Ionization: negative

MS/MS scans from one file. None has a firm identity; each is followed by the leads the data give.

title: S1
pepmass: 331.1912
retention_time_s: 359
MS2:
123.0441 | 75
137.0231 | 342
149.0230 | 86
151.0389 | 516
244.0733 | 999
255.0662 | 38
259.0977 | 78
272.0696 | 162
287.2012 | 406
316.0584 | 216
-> Ion formula C20H27O4-; adduct and structure open.

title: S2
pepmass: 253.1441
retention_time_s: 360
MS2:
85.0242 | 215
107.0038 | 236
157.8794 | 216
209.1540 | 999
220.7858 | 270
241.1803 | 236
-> C14H21O4-; most likely C14H22O4 as [M-H]-. No structure assigned. Some main peaks are unassigned, so the spectrum may be mixed.

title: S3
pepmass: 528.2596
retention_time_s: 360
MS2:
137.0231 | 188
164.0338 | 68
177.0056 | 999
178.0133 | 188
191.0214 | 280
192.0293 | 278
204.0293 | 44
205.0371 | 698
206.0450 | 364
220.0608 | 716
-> Ion formula C29H38NO8-; adduct and structure open. Class: Carboxylic acids and derivatives. (p = 1.00).
Annotated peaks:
  192.0293: C9H6NO4-
  204.0293: C10H6NO4-
  205.0371: C10H7NO4-•
  206.0450: C10H8NO4-
  220.0608: C11H10NO4-

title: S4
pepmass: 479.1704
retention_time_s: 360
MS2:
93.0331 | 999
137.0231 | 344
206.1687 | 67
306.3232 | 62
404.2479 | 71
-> Ion formula C27H27O8-; adduct and structure open. A better scan would help confirm this. Some main peaks are unassigned, so the spectrum may be mixed.

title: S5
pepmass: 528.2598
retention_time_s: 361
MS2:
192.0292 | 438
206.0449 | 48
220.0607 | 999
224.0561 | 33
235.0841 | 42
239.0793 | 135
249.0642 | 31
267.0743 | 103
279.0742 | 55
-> [M-H]- of C29H39NO8; best candidate, uncertain: COc1cc2c(c(O)c1OCC=C(C)CCC=C(C)CCC=C(C)C)CN(C(CCC(=O)O)C(=O)O)C2=O. (p = 0.56).
Ranked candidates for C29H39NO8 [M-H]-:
  COc1cc2c(c(O)c1OCC=C(C)CCC=C(C)CCC=C(C)C)CN(C(CCC(=O)O)C(=O)O)C2=O: 56%
  other: 44%
Annotated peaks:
  206.0449: C10H8NO4-
  220.0607: C11H10NO4-
  239.0793: C11H13NO5-•
  267.0743: C12H13NO6-•

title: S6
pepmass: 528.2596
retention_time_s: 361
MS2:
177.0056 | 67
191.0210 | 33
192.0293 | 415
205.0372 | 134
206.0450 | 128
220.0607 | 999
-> [M-H]- of C29H39NO8; best candidate, uncertain: COc1cc2c(c(O)c1OCC=C(C)CCC=C(C)CCC=C(C)C)CN(C(CCC(=O)O)C(=O)O)C2=O. (p = 0.57).
Ranked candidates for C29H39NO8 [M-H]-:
  COc1cc2c(c(O)c1OCC=C(C)CCC=C(C)CCC=C(C)C)CN(C(CCC(=O)O)C(=O)O)C2=O: 57%
  other: 43%
Annotated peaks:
  192.0293: C9H6NO4-
  205.0372: C10H7NO4-•
  206.0450: C10H8NO4-
  220.0607: C11H10NO4-

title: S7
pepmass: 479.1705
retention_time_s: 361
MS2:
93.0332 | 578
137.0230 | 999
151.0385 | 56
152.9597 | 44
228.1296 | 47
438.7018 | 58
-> C27H27O8-; most likely C27H28O8 as [M-H]-. No structure assigned.

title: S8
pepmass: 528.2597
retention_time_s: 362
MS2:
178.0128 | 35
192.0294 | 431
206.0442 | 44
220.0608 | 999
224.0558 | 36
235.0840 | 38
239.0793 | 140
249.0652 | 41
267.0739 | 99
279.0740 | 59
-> [M-H]- of C29H39NO8; best candidate, uncertain: COc1cc2c(c(O)c1OCC=C(C)CCC=C(C)CCC=C(C)C)CN(C(CCC(=O)O)C(=O)O)C2=O. (p = 0.56).
Ranked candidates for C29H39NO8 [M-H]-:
  COc1cc2c(c(O)c1OCC=C(C)CCC=C(C)CCC=C(C)C)CN(C(CCC(=O)O)C(=O)O)C2=O: 56%
  other: 44%
Annotated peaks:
  192.0294: C9H6NO4-
  220.0608: C11H10NO4-
  239.0793: C11H13NO5-•

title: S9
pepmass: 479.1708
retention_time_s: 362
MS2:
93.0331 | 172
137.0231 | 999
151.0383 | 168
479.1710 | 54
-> C27H27O8-; most likely C27H28O8 as [M-H]-. No structure assigned.

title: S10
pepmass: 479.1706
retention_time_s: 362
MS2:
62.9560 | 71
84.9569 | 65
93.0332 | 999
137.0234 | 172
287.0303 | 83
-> Ion formula C27H27O8-; adduct and structure open. A better scan would help confirm this.

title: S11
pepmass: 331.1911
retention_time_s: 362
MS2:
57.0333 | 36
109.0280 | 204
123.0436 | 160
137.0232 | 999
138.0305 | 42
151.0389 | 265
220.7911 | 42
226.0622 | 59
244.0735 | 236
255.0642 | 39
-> Ion formula C20H27O4-; adduct and structure open.

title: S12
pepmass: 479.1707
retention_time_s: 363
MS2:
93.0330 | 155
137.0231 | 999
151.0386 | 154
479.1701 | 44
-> C27H27O8-; most likely C27H28O8 as [M-H]-. No structure assigned.

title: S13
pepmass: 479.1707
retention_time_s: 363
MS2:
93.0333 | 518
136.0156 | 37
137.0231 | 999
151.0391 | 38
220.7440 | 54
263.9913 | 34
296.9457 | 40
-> C27H27O8-; most likely C27H28O8 as [M-H]-. No structure assigned.

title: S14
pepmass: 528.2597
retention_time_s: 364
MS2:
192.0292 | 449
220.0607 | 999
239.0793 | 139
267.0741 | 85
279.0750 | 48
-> [M-H]- of C29H39NO8; best candidate, uncertain: COc1cc2c(c(O)c1OCC=C(C)CCC=C(C)CCC=C(C)C)CN(C(CCC(=O)O)C(=O)O)C2=O. (p = 0.56).
Ranked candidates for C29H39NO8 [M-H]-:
  COc1cc2c(c(O)c1OCC=C(C)CCC=C(C)CCC=C(C)C)CN(C(CCC(=O)O)C(=O)O)C2=O: 56%
  other: 44%
Annotated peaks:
  220.0607: C11H10NO4-
  239.0793: C11H13NO5-•

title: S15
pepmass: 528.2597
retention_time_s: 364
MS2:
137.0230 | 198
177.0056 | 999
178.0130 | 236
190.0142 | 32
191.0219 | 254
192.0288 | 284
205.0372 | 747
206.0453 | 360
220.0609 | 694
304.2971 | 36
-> Ion formula C29H38NO8-; adduct and structure open. (p = 1.00).
Annotated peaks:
  191.0219: C9H5NO4-•
  205.0372: C10H7NO4-•
  206.0453: C10H8NO4-
  220.0609: C11H10NO4-

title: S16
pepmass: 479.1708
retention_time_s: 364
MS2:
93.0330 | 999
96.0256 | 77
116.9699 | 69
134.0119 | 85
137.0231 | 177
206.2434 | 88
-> Ion formula C27H27O8-; adduct and structure open. A better scan would help confirm this. Some main peaks are unassigned, so the spectrum may be mixed.

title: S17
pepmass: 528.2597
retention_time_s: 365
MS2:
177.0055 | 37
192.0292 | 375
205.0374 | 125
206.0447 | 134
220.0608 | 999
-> [M-H]- of C29H39NO8; best candidate, uncertain: COc1cc2c(c(O)c1OCC=C(C)CCC=C(C)CCC=C(C)C)CN(C(CCC(=O)O)C(=O)O)C2=O. (p = 0.56).
Ranked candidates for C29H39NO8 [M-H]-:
  COc1cc2c(c(O)c1OCC=C(C)CCC=C(C)CCC=C(C)C)CN(C(CCC(=O)O)C(=O)O)C2=O: 56%
  other: 44%
Annotated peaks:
  205.0374: C10H7NO4-•
  220.0608: C11H10NO4-

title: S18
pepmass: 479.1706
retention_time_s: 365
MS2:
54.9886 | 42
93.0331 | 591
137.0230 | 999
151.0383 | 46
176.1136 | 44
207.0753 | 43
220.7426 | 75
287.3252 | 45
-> C27H27O8-; most likely C27H28O8 as [M-H]-. No structure assigned.

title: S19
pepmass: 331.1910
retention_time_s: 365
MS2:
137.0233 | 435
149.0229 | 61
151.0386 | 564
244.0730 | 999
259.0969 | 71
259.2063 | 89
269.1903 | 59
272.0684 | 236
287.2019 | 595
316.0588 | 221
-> Ion formula C20H27O4-; adduct and structure open.

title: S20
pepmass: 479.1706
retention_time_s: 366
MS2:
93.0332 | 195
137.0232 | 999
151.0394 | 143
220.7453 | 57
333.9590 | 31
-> C27H27O8-; most likely C27H28O8 as [M-H]-. No structure assigned.

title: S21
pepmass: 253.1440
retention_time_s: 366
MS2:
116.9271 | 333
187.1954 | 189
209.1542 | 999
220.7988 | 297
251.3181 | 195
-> C14H21O4-; most likely C14H22O4 as [M-H]-. No structure assigned. Some main peaks are unassigned, so the spectrum may be mixed.

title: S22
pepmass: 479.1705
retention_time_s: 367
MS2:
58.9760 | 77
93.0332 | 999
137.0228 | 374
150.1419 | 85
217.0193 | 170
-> Ion formula C27H27O8-; adduct and structure open. A better scan would help confirm this.

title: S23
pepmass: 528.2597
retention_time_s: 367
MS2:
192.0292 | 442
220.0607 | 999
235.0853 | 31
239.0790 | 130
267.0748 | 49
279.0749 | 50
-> [M-H]- of C29H39NO8; best candidate, uncertain: COc1cc2c(c(O)c1OCC=C(C)CCC=C(C)CCC=C(C)C)CN(C(CCC(=O)O)C(=O)O)C2=O. (p = 0.56).
Ranked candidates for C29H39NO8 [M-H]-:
  COc1cc2c(c(O)c1OCC=C(C)CCC=C(C)CCC=C(C)C)CN(C(CCC(=O)O)C(=O)O)C2=O: 56%
  other: 44%
Annotated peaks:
  220.0607: C11H10NO4-
  239.0790: C11H13NO5-•

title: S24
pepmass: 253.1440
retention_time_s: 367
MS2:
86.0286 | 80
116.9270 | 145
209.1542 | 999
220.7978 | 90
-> C14H21O4-; most likely C14H22O4 as [M-H]-. No structure assigned. (p = 0.78).
Ranked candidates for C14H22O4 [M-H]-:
  C=C1C(=O)OC(CCCCCCCC)C1C(=O)O: 36%
  other: 64%
Annotated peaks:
  209.1542: C13H21O2- loss of CO2

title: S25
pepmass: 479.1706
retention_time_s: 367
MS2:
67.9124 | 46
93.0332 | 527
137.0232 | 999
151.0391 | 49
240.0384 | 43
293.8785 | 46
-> C27H27O8-; most likely C27H28O8 as [M-H]-. No structure assigned.

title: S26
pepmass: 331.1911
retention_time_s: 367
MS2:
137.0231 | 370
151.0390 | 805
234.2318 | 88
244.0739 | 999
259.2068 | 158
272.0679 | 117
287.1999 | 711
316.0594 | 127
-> Ion formula C20H27O4-; adduct and structure open.

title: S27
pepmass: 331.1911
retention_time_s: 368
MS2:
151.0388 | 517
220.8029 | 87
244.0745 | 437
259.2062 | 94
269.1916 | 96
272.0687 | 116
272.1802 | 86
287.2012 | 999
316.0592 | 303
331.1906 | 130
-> Ion formula C20H27O4-; adduct and structure open.

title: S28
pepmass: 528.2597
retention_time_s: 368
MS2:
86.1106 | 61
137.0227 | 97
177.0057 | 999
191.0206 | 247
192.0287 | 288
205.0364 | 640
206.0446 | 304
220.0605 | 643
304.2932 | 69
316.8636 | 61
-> Ion formula C29H38NO8-; adduct and structure open.

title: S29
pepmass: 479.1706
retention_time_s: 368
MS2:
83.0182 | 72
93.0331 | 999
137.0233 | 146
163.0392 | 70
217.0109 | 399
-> Ion formula C27H27O8-; adduct and structure open. A better scan would help confirm this.

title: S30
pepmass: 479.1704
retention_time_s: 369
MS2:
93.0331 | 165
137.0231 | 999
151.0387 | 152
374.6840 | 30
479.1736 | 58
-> C27H27O8-; most likely C27H28O8 as [M-H]-. No structure assigned.

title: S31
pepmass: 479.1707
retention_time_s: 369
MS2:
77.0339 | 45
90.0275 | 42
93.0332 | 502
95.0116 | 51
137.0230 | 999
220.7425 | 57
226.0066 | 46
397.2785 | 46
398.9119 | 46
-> Tentative composition C27H27O8-.

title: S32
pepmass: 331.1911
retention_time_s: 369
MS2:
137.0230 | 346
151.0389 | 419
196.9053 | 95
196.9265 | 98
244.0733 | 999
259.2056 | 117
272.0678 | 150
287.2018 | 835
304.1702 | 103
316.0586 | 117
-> Ion formula C20H27O4-; adduct and structure open.

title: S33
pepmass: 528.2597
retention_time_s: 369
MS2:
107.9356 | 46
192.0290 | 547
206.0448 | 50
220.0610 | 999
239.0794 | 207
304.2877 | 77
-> Likely COc1cc2c(c(O)c1OCC=C(C)CCC=C(C)CCC=C(C)C)CN(C(CCC(=O)O)C(=O)O)C2=O or a close isomer (C29H39NO8, [M-H]-). (p = 0.84).
Ranked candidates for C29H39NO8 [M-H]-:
  COc1cc2c(c(O)c1OCC=C(C)CCC=C(C)CCC=C(C)C)CN(C(CCC(=O)O)C(=O)O)C2=O: 28%
  other: 72%
Annotated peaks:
  220.0610: C11H10NO4-
  239.0794: C11H13NO5-•

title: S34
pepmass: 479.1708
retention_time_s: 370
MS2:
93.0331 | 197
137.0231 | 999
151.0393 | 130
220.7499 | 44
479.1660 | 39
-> C27H27O8-; most likely C27H28O8 as [M-H]-. No structure assigned.
